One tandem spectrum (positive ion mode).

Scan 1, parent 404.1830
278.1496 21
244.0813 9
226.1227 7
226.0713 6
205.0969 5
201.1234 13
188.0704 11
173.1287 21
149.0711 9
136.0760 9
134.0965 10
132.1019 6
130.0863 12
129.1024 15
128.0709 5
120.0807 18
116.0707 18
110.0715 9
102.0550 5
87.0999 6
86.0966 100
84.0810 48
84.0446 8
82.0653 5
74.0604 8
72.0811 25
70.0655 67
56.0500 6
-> Low-mass fragments fit 134.0965 C9H12N+, 116.0707 C5H10NO2+, 102.0550 C4H8NO2+, 86.0966 C5H12N+, 84.0810 C5H10N+, 84.0446 C4H6NO+, 74.0604 C3H8NO+, 72.0811 C4H10N+, 70.0655 C4H8N+, 56.0500 C3H6N+. Possible markers: 86.0966 (leucine or isoleucine immonium), 84.0810 (lysine or pipecolate immonium), 70.0655 (proline immonium). Retention time: 2.2 min.

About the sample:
Organism or sample type: Mus musculus
MS platform: Q Exactive
Material: feces
Method: C18 UHPLC, Q Exactive, positive mode
Strain: C57BL/6N
Project: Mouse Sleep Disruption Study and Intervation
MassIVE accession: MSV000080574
